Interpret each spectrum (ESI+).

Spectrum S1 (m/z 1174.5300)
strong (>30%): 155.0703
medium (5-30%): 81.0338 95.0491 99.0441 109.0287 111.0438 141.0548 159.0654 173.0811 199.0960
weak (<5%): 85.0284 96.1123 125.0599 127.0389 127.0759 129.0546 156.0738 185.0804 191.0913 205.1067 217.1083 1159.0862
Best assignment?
Small ions: 173.0811 C8H13O4+, 159.0654 C7H11O4+, 155.0703 C8H11O3+, 141.0548 C7H9O3+, 111.0438 C6H7O2+, 109.0287 C6H5O2+, 99.0441 C5H7O2+, 95.0491 C6H7O+, 81.0338 C5H5O+. Formula: undetermined. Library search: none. tR 4.9 min.

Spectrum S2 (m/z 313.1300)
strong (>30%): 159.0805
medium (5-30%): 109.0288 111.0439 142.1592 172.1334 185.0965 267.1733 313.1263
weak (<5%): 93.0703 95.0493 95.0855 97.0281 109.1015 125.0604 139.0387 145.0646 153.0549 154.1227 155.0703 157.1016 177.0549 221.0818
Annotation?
Small ions: 172.1334 C9H18NO2+, 142.1592 C9H20N+, 111.0439 C6H7O2+, 109.0288 C6H5O2+. Formula: undetermined. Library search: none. tR 4.6 min.

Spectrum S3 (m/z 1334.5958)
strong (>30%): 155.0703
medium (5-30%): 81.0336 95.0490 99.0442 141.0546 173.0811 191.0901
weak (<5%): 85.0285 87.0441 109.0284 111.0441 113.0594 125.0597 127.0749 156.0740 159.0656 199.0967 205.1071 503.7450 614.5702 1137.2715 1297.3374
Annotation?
Small ions: 173.0811 C8H13O4+, 155.0703 C8H11O3+, 141.0546 C7H9O3+, 99.0442 C5H7O2+, 95.0490 C6H7O+, 81.0336 C5H5O+. Formula: undetermined. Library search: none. tR 4.8 min.

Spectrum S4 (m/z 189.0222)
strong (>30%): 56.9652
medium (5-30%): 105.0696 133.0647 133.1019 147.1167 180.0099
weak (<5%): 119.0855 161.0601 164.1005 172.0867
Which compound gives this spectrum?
Formula: undetermined. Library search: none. tR 4.2 min.

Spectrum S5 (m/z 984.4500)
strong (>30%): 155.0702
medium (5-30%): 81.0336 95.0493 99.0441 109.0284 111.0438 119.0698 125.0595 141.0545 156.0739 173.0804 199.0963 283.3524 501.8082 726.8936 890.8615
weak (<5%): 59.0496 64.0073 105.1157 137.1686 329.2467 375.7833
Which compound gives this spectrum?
Small ions: 155.0702 C8H11O3+, 141.0545 C7H9O3+, 125.0595 C7H9O2+, 119.0698 C5H11O3+, 111.0438 C6H7O2+, 109.0284 C6H5O2+, 99.0441 C5H7O2+, 95.0493 C6H7O+, 81.0336 C5H5O+. Formula: undetermined. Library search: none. tR 4.8 min.

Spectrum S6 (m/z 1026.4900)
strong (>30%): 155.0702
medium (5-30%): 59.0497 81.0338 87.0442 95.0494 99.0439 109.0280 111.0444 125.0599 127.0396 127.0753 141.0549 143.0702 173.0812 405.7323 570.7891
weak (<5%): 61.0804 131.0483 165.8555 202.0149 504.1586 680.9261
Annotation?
Small ions: 155.0702 C8H11O3+, 143.0702 C7H11O3+, 141.0549 C7H9O3+, 127.0753 C7H11O2+, 127.0396 C6H7O3+, 125.0599 C7H9O2+, 111.0444 C6H7O2+, 99.0439 C5H7O2+, 95.0494 C6H7O+, 87.0442 C4H7O2+, 81.0338 C5H5O+, 59.0497 C3H7O+. Formula: undetermined. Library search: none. tR 5.0 min.

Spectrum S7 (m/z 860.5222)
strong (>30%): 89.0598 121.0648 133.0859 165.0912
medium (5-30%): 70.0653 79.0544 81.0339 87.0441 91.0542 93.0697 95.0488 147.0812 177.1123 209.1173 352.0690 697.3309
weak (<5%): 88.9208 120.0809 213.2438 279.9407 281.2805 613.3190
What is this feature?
Small ions: 133.0859 C6H13O3+, 121.0648 C8H9O+, 93.0697 C7H9+, 91.0542 C7H7+, 89.0598 C4H9O2+, 87.0441 C4H7O2+, 81.0339 C5H5O+, 79.0544 C6H7+, 70.0653 C4H8N+. Commonly read as 133.0859 (polyethylene glycol unit), 89.0598 (polyethylene glycol unit), 70.0653 (proline immonium), though other structures fit. Formula: undetermined. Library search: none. tR 4.5 min.

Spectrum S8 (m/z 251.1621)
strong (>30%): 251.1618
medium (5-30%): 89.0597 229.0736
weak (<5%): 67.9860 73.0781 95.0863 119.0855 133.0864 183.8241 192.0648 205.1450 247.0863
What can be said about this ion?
Small ions: 133.0864 C6H13O3+, 89.0597 C4H9O2+. Commonly read as 133.0864 (polyethylene glycol unit), 89.0597 (polyethylene glycol unit), though other structures fit. Formula: undetermined. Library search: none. tR 3.5 min.

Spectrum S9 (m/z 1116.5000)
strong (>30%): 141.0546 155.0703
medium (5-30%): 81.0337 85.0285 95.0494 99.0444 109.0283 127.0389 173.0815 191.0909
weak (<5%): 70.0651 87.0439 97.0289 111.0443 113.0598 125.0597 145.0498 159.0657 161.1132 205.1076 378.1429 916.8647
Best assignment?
Small ions: 155.0703 C8H11O3+, 141.0546 C7H9O3+, 127.0389 C6H7O3+, 109.0283 C6H5O2+, 99.0444 C5H7O2+, 95.0494 C6H7O+, 85.0285 C4H5O2+, 81.0337 C5H5O+. Formula: undetermined. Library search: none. tR 4.9 min.

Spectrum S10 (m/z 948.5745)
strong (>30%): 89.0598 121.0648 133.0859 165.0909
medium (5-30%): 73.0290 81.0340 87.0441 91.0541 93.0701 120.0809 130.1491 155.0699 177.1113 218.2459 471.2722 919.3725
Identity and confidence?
Small ions: 133.0859 C6H13O3+, 121.0648 C8H9O+, 120.0809 C8H10N+, 93.0701 C7H9+, 91.0541 C7H7+, 89.0598 C4H9O2+, 87.0441 C4H7O2+, 81.0340 C5H5O+, 73.0290 C3H5O2+. Commonly read as 133.0859 (polyethylene glycol unit), 89.0598 (polyethylene glycol unit), though other structures fit. Formula: undetermined. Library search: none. tR 4.6 min.

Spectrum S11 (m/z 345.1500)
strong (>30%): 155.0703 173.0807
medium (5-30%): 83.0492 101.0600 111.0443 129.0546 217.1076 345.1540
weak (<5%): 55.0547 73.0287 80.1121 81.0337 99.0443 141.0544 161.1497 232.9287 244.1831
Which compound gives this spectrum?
The ion at 173.0807 would be the monomer if this is a proton-bound dimer. Small ions: 155.0703 C8H11O3+, 129.0546 C6H9O3+, 111.0443 C6H7O2+, 101.0600 C5H9O2+, 83.0492 C5H7O+. Candidate ion formulas, none certain: C11H25N2O10+ (87% of fragment height). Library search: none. tR 4.3 min.

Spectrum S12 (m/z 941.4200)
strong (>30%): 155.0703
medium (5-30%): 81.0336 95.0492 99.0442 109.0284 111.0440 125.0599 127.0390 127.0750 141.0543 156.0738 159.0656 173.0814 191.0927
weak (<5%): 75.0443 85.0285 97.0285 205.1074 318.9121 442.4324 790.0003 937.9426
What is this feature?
Small ions: 155.0703 C8H11O3+, 127.0390 C6H7O3+, 125.0599 C7H9O2+, 111.0440 C6H7O2+, 109.0284 C6H5O2+, 99.0442 C5H7O2+, 95.0492 C6H7O+, 81.0336 C5H5O+. Formula: undetermined. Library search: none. tR 5.1 min.

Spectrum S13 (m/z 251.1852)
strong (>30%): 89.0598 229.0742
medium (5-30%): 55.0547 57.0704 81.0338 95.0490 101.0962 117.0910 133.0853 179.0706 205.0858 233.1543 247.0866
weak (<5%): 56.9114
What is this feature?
Likely Tetraethyleneglycol monobutyl ether, CCCCOCCOCCOCCOCCO (C12H26O5, [M+H]+). Likely class: Organooxygen compounds. (p = 0.77). tR 3.5 min.
Ranked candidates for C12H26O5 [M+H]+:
  Tetraethyleneglycol monobutyl ether, CCCCOCCOCCOCCOCCO: 0.77
  none of these: 0.23
Fragment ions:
  133.0853: C6H13O3+ loss of C6H14O2
  117.0910: C6H13O2+ loss of C6H14O3
  101.0962: C6H13O+ loss of C6H14O4
  95.0490: C6H7O+ loss of C6H20O4
  89.0598: C4H9O2+ loss of C8H18O3
  81.0338: C5H5O+ loss of C7H22O4
  57.0704: C4H9+ loss of C8H18O5
  55.0547: C4H7+ loss of C8H20O5

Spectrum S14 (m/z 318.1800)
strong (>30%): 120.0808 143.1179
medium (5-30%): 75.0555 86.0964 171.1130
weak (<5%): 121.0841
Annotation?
Small ions: 171.1130 C8H15N2O2+, 143.1179 C7H15N2O+, 120.0808 C8H10N+, 86.0964 C5H12N+, 75.0555 C2H7N2O+. Commonly read as 120.0808 (phenylalanine immonium), though other structures fit. Candidate ion formulas, none certain: C17H24N3O3+ (93% of fragment height). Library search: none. tR 3.3 min.

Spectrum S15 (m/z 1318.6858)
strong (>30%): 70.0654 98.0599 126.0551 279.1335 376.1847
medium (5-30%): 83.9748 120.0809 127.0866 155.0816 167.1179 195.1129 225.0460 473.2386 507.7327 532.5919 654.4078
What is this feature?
Small ions: 167.1179 C9H15N2O+, 155.0816 C7H11N2O2+, 127.0866 C6H11N2O+, 126.0551 C6H8NO2+, 120.0809 C8H10N+, 98.0599 C5H8NO+, 70.0654 C4H8N+. Commonly read as 70.0654 (proline immonium), though other structures fit. Formula: undetermined. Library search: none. tR 3.4 min.

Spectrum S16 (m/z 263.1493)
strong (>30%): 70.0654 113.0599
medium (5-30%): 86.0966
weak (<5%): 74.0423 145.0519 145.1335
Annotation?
Small ions: 113.0599 C6H9O2+, 86.0966 C5H12N+, 70.0654 C4H8N+. Commonly read as 70.0654 (proline immonium), though other structures fit. Candidate ion formulas, none certain: C13H19N4O2+ (93% of fragment height). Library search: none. tR 3.1 min.

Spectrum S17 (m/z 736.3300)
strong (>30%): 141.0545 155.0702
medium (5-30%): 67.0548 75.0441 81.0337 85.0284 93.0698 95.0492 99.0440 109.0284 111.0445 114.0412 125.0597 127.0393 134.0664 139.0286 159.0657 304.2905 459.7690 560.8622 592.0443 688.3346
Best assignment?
Small ions: 155.0702 C8H11O3+, 141.0545 C7H9O3+, 127.0393 C6H7O3+, 125.0597 C7H9O2+, 111.0445 C6H7O2+, 109.0284 C6H5O2+, 99.0440 C5H7O2+, 95.0492 C6H7O+, 93.0698 C7H9+, 85.0284 C4H5O2+, 81.0337 C5H5O+, 75.0441 C3H7O2+, 67.0548 C5H7+. Formula: undetermined. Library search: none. tR 4.8 min.

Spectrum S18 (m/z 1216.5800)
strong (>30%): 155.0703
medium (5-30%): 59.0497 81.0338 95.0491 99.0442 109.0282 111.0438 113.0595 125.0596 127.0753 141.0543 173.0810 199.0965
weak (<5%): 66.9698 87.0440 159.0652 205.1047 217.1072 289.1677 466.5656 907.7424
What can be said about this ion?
Small ions: 173.0810 C8H13O4+, 155.0703 C8H11O3+, 127.0753 C7H11O2+, 125.0596 C7H9O2+, 113.0595 C6H9O2+, 111.0438 C6H7O2+, 109.0282 C6H5O2+, 99.0442 C5H7O2+, 95.0491 C6H7O+, 81.0338 C5H5O+, 59.0497 C3H7O+. Formula: undetermined. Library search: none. tR 5.2 min.

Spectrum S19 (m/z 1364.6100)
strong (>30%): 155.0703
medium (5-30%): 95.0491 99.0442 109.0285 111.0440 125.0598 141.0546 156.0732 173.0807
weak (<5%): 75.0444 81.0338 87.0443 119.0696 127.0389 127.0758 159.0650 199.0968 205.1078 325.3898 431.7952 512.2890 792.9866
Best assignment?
Small ions: 155.0703 C8H11O3+, 141.0546 C7H9O3+, 125.0598 C7H9O2+, 111.0440 C6H7O2+, 109.0285 C6H5O2+, 99.0442 C5H7O2+, 95.0491 C6H7O+. Formula: undetermined. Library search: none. tR 5.0 min.

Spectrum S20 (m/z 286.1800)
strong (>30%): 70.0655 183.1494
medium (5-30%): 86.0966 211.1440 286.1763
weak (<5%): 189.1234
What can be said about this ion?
Small ions: 86.0966 C5H12N+, 70.0655 C4H8N+. Commonly read as 70.0655 (proline immonium), though other structures fit. Formula: undetermined. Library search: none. tR 3.5 min.

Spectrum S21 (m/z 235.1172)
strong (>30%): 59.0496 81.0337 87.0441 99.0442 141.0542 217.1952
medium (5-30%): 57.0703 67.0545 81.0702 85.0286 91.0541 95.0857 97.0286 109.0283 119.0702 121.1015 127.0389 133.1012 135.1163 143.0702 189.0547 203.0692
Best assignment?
Ion formula probably C10H19O6+. (p = 0.83). tR 4.9 min.
Fragment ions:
  143.0702: C7H11O3+ loss of C3H8O3
  141.0542: C7H9O3+ loss of C3H10O3
  127.0389: C6H7O3+ loss of C4H12O3
  121.1015: C9H13+ loss of CH6O6
  119.0702: C5H11O3+ loss of C5H8O3
  109.0283: C6H5O2+ loss of C4H14O4
  99.0442: C5H7O2+ loss of C5H12O4
  97.0286: C5H5O2+ loss of C5H14O4
  95.0857: C7H11+ loss of C3H8O6
  91.0541: C7H7+ loss of C3H12O6
  87.0441: C4H7O2+ loss of C6H12O4
  85.0286: C4H5O2+ loss of C6H14O4
  81.0702: C6H9+ loss of C4H10O6
  81.0337: C5H5O+ loss of C5H14O5
  67.0545: C5H7+ loss of C5H12O6
  59.0496: C3H7O+ loss of C7H12O5
  57.0703: C4H9+ loss of C6H10O6

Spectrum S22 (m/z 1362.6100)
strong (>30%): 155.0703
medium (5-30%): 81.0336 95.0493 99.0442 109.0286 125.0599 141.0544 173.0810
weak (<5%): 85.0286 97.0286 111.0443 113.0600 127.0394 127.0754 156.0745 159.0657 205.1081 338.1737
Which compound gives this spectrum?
Small ions: 173.0810 C8H13O4+, 155.0703 C8H11O3+, 141.0544 C7H9O3+, 125.0599 C7H9O2+, 109.0286 C6H5O2+, 99.0442 C5H7O2+, 95.0493 C6H7O+, 81.0336 C5H5O+. Formula: undetermined. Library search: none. tR 5.1 min.

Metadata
Species: Homo sapiens
Mass spectrometer: Q Exactive
Time: 16:00 h
Extract: 80% methanol
Material: saliva
Project: SEED - Saliva Dataset
